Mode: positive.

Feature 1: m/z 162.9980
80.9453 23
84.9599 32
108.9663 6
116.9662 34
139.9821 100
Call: Likely inorganic or metal-containing ion. Estimated probability 0.80. Elutes at 39 s.

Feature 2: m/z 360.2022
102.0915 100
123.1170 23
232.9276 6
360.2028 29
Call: C17H30NO7+; most likely C17H29NO7 as [M+H]+. No structure assigned. A better scan would help confirm this. Estimated probability 0.85. Elutes at 70 s.
Peak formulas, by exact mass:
- 102.0915 C5H12NO+
- 123.1170 C9H15+
- 360.2028 C17H30NO7+ (precursor)
Chance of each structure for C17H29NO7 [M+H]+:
- CC1(C)CC(OC(=O)CC(CC(=O)O)C(=O)O)CC(C)(C)N1CCO (in silico) (11%)
- not listed (89%)

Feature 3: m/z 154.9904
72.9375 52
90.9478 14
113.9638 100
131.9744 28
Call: Likely inorganic or metal-containing ion. Estimated probability 0.80. Elutes at 36 s.

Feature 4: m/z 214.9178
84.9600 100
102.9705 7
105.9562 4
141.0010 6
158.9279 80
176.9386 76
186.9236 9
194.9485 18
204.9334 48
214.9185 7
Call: Likely inorganic or metal-containing ion. Estimated probability 0.80. Elutes at 68 s.

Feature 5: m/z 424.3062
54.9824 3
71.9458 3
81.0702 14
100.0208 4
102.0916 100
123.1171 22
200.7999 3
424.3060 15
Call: C24H42NO5+; most likely C24H41NO5 as [M+H]+. No structure assigned. Estimated probability 0.88. Elutes at 85 s.
Peak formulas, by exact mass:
- 81.0702 C6H9+
- 102.0916 C5H12NO+
- 123.1171 C9H15+
- 424.3060 C24H42NO5+ (precursor)

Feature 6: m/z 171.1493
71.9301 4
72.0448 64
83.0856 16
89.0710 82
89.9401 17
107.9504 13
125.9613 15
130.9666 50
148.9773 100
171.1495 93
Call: Tentative composition C9H19N2O+. Elutes at 47 s.

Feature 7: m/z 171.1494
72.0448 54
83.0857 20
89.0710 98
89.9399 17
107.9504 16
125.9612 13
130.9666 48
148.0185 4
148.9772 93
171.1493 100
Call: Tentatively 3-Cyclohexyl-1,1-dimethylurea, CN(C)C(=O)NC1CCCCC1 (C9H18N2O, [M+H]+). Elutes at 77 s.

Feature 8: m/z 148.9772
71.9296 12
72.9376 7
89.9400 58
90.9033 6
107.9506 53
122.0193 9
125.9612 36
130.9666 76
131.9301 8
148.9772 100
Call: Likely inorganic or metal-containing ion. Estimated probability 0.80. Elutes at 81 s.

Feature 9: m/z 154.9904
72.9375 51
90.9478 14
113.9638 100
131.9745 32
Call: Likely inorganic or metal-containing ion. Estimated probability 0.80. Elutes at 67 s.

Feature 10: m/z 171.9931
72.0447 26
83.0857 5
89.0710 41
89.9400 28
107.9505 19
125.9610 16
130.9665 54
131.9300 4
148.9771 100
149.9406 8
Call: Likely inorganic or metal-containing ion. Estimated probability 0.80. Elutes at 47 s.

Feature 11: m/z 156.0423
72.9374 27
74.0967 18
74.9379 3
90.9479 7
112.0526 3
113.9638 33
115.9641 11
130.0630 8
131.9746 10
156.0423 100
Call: Likely inorganic or metal-containing ion. A better scan would help confirm this. Estimated probability 0.69. Elutes at 99 s.

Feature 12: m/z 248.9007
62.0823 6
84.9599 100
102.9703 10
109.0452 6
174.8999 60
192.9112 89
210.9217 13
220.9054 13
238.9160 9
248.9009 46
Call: Likely inorganic or metal-containing ion. Estimated probability 0.80. Elutes at 64 s.

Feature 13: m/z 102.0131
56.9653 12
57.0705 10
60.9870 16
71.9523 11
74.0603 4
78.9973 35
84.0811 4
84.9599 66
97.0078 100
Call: Likely inorganic or metal-containing ion. Estimated probability 0.80. Elutes at 59 s.

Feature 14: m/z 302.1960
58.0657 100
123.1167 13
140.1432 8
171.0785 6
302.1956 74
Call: C15H28NO5+; most likely C15H27NO5 as [M+H]+. No structure assigned. Estimated probability 0.74. Elutes at 71 s.
Peak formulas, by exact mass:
- 58.0657 C3H8N+
- 123.1167 C9H15+
- 140.1432 C9H18N+
- 302.1956 C15H28NO5+ (precursor)
Chance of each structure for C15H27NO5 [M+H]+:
- 2-(2,2,6,6-tetramethylpiperidin-4-yl)oxyhexanedioic acid, CC1(C)CC(OC(CCCC(=O)O)C(=O)O)CC(C)(C)N1 (8%)
- CC1(C)CC(OC(=O)CCC(=O)OCCO)CC(C)(C)N1 (5%)
- not listed (87%)

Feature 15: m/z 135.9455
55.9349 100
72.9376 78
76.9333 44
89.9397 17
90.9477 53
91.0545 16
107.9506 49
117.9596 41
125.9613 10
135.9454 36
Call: Likely inorganic or metal-containing ion. Estimated probability 0.80. Elutes at 35 s.

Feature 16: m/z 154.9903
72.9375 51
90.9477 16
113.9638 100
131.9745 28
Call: Likely inorganic or metal-containing ion. Estimated probability 0.80. Elutes at 97 s.

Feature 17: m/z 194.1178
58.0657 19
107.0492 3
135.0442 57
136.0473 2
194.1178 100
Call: Tentatively (4-carboxyphenyl)methyl-trimethylazanium, C[N+](C)(C)Cc1ccc(C(=O)O)cc1 (C11H16NO2, [M]+). Estimated probability 0.58. Elutes at 63 s.
Peak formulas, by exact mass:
- 58.0657 C3H8N+
- 107.0492 C7H7O+ loss of C4H9NO
- 135.0442 C8H7O2+ loss of C3H9N
- 194.1178 C11H16NO2+ (precursor)
Chance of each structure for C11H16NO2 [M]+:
- (4-carboxyphenyl)methyl-trimethylazanium, C[N+](C)(C)Cc1ccc(C(=O)O)cc1 (58%)
- (3-carboxyphenyl)methyl-trimethylazanium, C[N+](C)(C)Cc1cccc(C(=O)O)c1 (6%)
- not listed (36%)

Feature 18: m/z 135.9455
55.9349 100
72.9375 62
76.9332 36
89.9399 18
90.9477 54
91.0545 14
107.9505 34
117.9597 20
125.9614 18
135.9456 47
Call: Likely inorganic or metal-containing ion. Estimated probability 0.80. Elutes at 66 s.

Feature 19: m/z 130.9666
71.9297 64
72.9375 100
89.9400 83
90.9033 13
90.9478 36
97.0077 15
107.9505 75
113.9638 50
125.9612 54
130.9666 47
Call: Likely inorganic or metal-containing ion. Estimated probability 0.80. Elutes at 93 s.

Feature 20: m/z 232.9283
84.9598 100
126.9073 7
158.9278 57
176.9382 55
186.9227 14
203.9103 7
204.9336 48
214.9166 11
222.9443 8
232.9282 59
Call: Likely inorganic or metal-containing ion. Estimated probability 0.80. Elutes at 42 s.

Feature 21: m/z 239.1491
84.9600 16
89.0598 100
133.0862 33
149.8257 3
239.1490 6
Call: [M+H]+ of C10H22O6, probably pentaethylene glycol, OCCOCCOCCOCCOCCO. Class: Organooxygen compounds. Estimated probability 0.80. Elutes at 52 s.
Peak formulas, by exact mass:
- 89.0598 C4H9O2+
- 133.0862 C6H13O3+
- 239.1490 C10H23O6+ (precursor)
Chance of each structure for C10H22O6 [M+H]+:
- pentaethylene glycol, OCCOCCOCCOCCOCCO (80%)
- not listed (20%)

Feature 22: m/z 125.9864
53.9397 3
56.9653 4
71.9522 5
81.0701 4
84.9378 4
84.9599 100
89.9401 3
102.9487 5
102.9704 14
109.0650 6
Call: Probably not a sample metabolite as such: calcium adduct ion, CaC3H4NO2+. Estimated probability 0.65. Elutes at 95 s.

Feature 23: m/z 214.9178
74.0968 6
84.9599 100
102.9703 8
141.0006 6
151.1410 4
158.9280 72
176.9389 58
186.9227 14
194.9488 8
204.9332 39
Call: Likely inorganic or metal-containing ion. Estimated probability 0.80. Elutes at 98 s.

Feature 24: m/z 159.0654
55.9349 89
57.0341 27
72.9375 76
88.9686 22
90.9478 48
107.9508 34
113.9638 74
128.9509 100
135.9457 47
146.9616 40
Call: Tentative composition C7H11O4+. This spectrum alone may not be enough to confirm it. Some main peaks are unassigned, so the spectrum may be mixed. Elutes at 50 s.

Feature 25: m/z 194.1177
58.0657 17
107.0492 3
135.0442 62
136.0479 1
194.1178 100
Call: Tentatively (4-carboxyphenyl)methyl-trimethylazanium, C[N+](C)(C)Cc1ccc(C(=O)O)cc1 (C11H16NO2, [M]+). Estimated probability 0.58. Elutes at 93 s.
Peak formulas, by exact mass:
- 58.0657 C3H8N+
- 107.0492 C7H7O+ loss of C4H9NO
- 135.0442 C8H7O2+ loss of C3H9N
- 194.1178 C11H16NO2+ (precursor)
Chance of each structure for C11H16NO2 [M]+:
- (4-carboxyphenyl)methyl-trimethylazanium, C[N+](C)(C)Cc1ccc(C(=O)O)cc1 (58%)
- (3-carboxyphenyl)methyl-trimethylazanium, C[N+](C)(C)Cc1cccc(C(=O)O)c1 (6%)
- not listed (36%)

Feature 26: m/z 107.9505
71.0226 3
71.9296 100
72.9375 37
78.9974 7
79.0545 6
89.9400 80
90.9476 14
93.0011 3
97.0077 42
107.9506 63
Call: Likely inorganic or metal-containing ion. Estimated probability 0.80. Elutes at 40 s.

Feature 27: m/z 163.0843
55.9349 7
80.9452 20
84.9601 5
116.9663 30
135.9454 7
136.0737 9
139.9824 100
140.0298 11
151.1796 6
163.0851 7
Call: Likely inorganic or metal-containing ion. A better scan would help confirm this. Estimated probability 0.63. Elutes at 66 s.

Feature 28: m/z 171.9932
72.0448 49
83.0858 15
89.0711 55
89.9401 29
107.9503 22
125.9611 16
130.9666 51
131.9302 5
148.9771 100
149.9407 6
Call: Likely inorganic or metal-containing ion. Estimated probability 0.80. Elutes at 94 s.

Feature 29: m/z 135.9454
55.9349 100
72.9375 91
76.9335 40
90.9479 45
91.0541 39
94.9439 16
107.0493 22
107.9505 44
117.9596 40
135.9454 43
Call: Likely inorganic or metal-containing ion. Estimated probability 0.80. Elutes at 97 s.

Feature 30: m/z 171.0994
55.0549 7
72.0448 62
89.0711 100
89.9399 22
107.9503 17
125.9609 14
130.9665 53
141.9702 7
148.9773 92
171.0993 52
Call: No confident match or formula. Elutes at 83 s.

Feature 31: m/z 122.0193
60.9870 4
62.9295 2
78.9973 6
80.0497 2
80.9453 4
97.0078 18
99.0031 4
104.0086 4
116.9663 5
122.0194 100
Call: Mass differences fit H2O to 104.0086. Elutes at 35 s.

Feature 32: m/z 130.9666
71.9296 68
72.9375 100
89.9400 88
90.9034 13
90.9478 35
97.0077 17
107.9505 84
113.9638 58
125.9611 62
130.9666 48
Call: Likely inorganic or metal-containing ion. Estimated probability 0.80. Elutes at 63 s.

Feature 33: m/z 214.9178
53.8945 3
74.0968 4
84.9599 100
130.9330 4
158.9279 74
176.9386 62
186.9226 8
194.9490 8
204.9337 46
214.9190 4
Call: Likely inorganic or metal-containing ion. Estimated probability 0.80. Elutes at 36 s.

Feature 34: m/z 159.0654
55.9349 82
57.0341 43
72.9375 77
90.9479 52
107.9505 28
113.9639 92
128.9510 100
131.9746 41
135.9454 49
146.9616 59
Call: Tentative composition C7H11O4+. A better scan would help confirm this. Some main peaks are unassigned, so the spectrum may be mixed. Elutes at 80 s.

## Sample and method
Instrument: Q Exactive
Study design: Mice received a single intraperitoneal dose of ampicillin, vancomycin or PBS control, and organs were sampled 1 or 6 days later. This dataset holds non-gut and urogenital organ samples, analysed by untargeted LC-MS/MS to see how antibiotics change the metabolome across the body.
Run type: blank
Project: ABX 3D Mouse Plates 22-28
Tags: 3DMouse
